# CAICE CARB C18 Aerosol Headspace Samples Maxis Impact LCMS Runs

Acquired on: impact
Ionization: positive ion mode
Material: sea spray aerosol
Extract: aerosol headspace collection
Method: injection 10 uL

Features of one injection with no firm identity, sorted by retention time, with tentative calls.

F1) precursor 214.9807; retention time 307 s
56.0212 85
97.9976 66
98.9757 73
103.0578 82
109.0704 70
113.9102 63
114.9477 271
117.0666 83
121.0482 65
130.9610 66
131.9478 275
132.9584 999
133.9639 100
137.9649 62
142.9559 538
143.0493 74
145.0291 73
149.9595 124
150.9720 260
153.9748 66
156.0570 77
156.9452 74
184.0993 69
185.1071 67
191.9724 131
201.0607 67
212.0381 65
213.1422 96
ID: Likely inorganic or metal-containing ion. This scan alone may not settle the call. Confidence 0.75.

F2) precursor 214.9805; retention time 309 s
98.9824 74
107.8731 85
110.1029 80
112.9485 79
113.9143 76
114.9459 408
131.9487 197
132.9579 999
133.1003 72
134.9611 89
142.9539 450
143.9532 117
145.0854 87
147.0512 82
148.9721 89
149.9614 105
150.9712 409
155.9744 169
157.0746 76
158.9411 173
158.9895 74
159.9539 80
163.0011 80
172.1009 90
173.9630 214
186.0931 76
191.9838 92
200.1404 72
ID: Likely inorganic or metal-containing ion. This scan alone may not settle the call. Confidence 0.73.

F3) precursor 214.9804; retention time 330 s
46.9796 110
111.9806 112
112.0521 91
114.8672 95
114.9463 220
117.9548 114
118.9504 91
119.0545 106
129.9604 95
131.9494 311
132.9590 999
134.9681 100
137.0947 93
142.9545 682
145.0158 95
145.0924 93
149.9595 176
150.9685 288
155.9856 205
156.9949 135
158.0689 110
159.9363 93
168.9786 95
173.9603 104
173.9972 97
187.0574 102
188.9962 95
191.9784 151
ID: Likely inorganic or metal-containing ion. This scan alone may not settle the call. Confidence 0.72.

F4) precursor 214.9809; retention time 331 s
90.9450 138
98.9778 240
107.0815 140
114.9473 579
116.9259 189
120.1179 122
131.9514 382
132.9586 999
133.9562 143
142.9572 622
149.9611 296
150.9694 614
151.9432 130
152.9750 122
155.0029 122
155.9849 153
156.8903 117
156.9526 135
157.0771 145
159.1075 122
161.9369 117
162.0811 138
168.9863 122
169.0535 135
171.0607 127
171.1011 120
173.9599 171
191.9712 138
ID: Likely inorganic or metal-containing ion. This scan alone may not settle the call. Confidence 0.74.

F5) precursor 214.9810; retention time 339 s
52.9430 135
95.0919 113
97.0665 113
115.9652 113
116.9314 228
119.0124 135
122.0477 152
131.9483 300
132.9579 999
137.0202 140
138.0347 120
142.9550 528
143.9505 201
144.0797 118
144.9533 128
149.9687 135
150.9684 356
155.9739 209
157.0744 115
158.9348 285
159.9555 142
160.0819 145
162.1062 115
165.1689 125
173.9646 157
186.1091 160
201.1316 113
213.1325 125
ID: Likely inorganic or metal-containing ion. This scan alone may not settle the call. Confidence 0.76.

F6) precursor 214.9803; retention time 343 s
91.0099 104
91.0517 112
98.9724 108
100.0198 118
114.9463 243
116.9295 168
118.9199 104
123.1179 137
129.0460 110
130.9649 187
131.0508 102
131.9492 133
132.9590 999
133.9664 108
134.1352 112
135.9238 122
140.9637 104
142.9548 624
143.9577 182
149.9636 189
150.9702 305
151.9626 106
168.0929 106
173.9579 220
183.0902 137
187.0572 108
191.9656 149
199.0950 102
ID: Likely inorganic or metal-containing ion. This scan alone may not settle the call. Confidence 0.73.

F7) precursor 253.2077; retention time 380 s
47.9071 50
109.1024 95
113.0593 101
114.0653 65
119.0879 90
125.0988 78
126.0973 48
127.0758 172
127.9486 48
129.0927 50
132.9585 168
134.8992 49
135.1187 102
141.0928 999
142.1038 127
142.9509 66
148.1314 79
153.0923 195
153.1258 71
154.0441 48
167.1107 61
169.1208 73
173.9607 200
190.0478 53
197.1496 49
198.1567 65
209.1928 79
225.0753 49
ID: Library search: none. Formula: undetermined. Small ions: 148.1314 C7H18NO2+.

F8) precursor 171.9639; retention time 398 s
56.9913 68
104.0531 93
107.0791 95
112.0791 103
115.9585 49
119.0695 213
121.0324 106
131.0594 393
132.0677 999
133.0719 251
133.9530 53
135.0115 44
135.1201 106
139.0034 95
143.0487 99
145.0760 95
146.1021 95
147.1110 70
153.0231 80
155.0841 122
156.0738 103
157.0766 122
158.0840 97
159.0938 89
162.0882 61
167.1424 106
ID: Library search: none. Formula: undetermined.

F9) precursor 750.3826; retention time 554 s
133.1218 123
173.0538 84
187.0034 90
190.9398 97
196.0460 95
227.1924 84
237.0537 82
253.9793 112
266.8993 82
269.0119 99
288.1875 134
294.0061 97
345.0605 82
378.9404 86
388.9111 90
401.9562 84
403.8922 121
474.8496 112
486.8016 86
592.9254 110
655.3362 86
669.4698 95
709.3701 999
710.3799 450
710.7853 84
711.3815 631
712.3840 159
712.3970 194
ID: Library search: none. Formula: undetermined. Small ions: 173.0538 C6H9N2O4+, 133.1218 C7H17O2+.

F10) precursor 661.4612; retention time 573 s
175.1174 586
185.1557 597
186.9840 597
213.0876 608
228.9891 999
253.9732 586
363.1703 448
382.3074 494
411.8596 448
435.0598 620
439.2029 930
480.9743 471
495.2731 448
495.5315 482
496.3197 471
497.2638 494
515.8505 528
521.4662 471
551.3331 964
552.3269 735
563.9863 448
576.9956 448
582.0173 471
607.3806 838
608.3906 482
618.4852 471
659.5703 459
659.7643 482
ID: Ion formula probably C37H66NaO8+. This spectrum alone may not be enough to confirm it.

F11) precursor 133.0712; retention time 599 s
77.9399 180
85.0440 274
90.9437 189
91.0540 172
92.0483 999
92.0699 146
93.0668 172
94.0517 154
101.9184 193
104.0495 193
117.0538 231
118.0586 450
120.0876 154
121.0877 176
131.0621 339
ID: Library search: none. Formula: undetermined. Small ions: 117.0538 C5H9O3+, 92.0699 C3H10NO2+.

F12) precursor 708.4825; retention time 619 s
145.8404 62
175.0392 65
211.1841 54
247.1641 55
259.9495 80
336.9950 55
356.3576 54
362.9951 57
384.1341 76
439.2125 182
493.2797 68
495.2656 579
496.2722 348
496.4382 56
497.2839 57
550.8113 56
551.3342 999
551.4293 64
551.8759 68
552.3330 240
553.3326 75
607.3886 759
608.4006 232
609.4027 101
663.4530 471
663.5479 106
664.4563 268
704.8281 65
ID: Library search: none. Ranked ion formulas (unconfirmed): C43H66NO7+ 0.14.

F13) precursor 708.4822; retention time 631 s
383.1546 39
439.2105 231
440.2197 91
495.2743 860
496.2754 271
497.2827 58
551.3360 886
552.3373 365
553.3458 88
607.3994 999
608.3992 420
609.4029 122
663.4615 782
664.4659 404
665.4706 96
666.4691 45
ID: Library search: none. Ranked ion formulas (unconfirmed): C36H71NO10P+ 0.11. Mass differences fit CH3NO to 663.4615.

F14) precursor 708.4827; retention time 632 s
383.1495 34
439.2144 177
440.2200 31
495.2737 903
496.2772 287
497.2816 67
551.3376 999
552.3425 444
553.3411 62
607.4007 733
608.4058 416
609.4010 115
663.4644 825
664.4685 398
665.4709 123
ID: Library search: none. Ranked ion formulas (unconfirmed): C43H66NO7+ 0.10. Mass differences fit CH3NO to 663.4644.

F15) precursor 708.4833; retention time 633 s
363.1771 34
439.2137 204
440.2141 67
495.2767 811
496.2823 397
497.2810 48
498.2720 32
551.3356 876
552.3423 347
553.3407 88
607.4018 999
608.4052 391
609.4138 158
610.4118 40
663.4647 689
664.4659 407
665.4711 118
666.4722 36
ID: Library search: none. Ranked ion formulas (unconfirmed): C43H66NO7+ 0.15; C36H70NO12+ 0.10. Mass differences fit CH3NO to 663.4647.

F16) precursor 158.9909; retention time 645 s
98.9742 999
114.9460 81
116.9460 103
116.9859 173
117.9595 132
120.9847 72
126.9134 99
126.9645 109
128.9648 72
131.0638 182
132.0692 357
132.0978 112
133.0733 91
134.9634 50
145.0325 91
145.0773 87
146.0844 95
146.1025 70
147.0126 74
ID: Likely inorganic or metal-containing ion. This scan alone may not settle the call. Confidence 0.73.

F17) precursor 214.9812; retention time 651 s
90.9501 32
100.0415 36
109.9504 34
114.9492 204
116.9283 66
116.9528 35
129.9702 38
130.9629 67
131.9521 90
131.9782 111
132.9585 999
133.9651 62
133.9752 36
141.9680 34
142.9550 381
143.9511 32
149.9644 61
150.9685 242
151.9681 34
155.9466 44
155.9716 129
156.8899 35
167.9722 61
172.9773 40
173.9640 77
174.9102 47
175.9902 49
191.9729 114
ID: Likely inorganic or metal-containing ion. Confidence 0.80.

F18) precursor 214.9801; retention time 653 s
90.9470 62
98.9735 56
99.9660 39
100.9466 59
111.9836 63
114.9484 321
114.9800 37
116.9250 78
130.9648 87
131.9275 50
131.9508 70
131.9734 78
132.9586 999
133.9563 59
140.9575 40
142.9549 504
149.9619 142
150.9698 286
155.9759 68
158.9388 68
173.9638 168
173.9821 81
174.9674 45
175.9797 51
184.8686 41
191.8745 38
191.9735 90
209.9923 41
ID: Likely inorganic or metal-containing ion. Confidence 0.80.
